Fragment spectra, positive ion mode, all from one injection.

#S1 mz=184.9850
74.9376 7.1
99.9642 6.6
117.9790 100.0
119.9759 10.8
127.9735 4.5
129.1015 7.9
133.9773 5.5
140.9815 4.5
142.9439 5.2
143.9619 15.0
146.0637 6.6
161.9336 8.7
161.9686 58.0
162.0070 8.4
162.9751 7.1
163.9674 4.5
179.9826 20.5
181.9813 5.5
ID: Reads as inorganic or metal-containing ion. (p = 0.80). Observed at 12.4 min.

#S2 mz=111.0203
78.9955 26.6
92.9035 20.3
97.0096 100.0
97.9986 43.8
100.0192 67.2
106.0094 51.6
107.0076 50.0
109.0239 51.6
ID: Composition C2H8O3P+; not identified further. A better scan would help confirm this. Some main peaks are unassigned, so the spectrum may be mixed. Observed at 12.6 min.

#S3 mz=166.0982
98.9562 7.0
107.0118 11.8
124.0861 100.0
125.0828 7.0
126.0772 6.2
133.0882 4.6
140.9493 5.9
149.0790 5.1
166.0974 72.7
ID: C8H12N3O+; most likely C8H11N3O as [M+H]+. No structure assigned. A better scan would help confirm this. (p = 0.79). Observed at 12.4 min.
Annotated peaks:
- 166.0974 C8H12N3O+ (precursor)
- 124.0861 C6H10N3+ (C2H2O lost)
Structure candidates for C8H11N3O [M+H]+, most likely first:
- N-(2,5-dimethylpyrimidin-4-yl)acetamide, CC(=O)Nc1nc(C)ncc1C (in silico) 0.07
- CC(=O)Nc1cnc(C)nc1C (in silico) 0.03
- CC(=O)Nc1nc(C)cnc1C (in silico) 0.03
- something else 0.87

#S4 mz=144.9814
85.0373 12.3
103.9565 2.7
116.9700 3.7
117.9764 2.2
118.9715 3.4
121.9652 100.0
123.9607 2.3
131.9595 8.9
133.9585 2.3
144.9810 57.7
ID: Reads as inorganic or metal-containing ion. (p = 0.80). Observed at 12.1 min.

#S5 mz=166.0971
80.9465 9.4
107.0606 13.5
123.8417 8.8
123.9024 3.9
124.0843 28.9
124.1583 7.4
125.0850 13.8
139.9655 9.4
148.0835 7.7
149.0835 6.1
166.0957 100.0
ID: Composition C8H12N3O+; not identified further. A better scan would help confirm this. Observed at 12.4 min.

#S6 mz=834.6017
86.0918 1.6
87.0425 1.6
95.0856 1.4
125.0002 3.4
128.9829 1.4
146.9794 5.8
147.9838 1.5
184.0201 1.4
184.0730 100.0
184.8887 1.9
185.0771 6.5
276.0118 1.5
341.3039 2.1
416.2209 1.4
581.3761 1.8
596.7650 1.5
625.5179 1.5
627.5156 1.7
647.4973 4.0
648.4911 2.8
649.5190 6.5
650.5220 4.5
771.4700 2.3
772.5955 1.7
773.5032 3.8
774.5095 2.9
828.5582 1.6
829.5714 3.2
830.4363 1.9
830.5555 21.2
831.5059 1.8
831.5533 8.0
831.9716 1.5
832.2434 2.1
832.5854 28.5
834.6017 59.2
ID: Likely the lipid PC 40:6 (C48H84NO8P, [M+H]+). (p = 0.89). Observed at 12.3 min.
Annotated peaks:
- 834.6017 C48H85NO8P+ (precursor)
- 184.0730 C5H15NO4P+

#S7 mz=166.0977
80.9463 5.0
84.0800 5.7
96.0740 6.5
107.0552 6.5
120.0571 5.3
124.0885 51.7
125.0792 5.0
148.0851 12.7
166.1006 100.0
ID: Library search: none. Formula candidates: C8H12N3O+ 0.64. If right, neutral C8H11N3O, [M+H]+. Small ions: 84.0800 C5H10N+. Observed at 12.3 min.

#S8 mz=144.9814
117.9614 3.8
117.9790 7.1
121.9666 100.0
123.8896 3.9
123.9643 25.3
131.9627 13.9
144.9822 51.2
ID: Reads as inorganic or metal-containing ion. (p = 0.80). Observed at 12.6 min.

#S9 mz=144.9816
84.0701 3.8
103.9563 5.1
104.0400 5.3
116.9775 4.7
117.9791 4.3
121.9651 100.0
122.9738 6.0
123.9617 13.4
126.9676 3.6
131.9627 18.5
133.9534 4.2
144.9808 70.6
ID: Reads as inorganic or metal-containing ion. (p = 0.80). Observed at 12.1 min.

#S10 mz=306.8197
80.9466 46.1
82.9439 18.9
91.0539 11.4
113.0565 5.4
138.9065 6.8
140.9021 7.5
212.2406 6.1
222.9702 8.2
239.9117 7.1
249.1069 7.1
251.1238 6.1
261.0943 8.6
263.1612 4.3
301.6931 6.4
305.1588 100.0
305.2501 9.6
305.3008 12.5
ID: Reads as inorganic or metal-containing ion. A better scan would help confirm this. (p = 0.78). Observed at 12.3 min.

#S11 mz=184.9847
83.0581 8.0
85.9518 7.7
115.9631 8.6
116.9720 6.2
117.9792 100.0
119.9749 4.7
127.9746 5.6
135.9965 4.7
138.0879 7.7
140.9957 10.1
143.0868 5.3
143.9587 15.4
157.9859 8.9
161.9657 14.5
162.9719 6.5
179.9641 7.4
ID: Reads as inorganic or metal-containing ion. (p = 0.80). Observed at 12.4 min.

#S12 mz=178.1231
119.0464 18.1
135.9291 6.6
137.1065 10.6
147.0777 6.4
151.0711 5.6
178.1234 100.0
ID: Composition C11H16NO+; not identified further. A better scan would help confirm this. Observed at 12.6 min.

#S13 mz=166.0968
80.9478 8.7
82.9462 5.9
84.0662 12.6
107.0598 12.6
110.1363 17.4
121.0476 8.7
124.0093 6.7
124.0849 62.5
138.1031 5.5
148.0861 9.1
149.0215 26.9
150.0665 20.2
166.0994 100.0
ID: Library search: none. No formula scored well. Losses from the precursor: H2O to 148.0861, C2H2O to 124.0849. Small ions: 148.0861 C8H10N3+, 107.0598 C6H7N2+. Observed at 12.5 min.

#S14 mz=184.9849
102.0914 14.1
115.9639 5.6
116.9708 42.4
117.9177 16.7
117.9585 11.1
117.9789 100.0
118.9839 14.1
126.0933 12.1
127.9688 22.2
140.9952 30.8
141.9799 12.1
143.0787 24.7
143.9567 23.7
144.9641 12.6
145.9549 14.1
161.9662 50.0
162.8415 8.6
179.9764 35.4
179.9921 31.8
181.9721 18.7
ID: Reads as inorganic or metal-containing ion. (p = 0.80). Observed at 12.5 min.

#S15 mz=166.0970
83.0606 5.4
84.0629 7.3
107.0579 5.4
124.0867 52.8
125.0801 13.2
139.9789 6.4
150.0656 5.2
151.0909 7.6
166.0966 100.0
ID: C8H12N3O+; most likely C8H11N3O as [M+H]+. No structure assigned. A better scan would help confirm this. (p = 0.84). Observed at 12.2 min.
Annotated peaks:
- 166.0966 C8H12N3O+ (precursor)
- 150.0656 C7H8N3O+ (CH4 lost)
- 124.0867 C6H10N3+ (C2H2O lost)
- 83.0606 C4H7N2+ (C4H5NO lost)
Structure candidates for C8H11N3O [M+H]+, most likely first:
- N-(2,5-dimethylpyrimidin-4-yl)acetamide, CC(=O)Nc1nc(C)ncc1C (in silico) 0.08
- CC(=O)Nc1cnc(C)nc1C (in silico) 0.04
- CC(=O)Nc1nc(C)cnc1C (in silico) 0.03
- something else 0.85

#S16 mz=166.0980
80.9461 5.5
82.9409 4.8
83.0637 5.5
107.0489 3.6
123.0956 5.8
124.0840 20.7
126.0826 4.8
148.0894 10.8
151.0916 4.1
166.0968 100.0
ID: Composition C8H12N3O+; not identified further. A better scan would help confirm this. Observed at 12.3 min.

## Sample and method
Species: Mus musculus
Acquired on: maXis
Study: CalTech murine model autism study
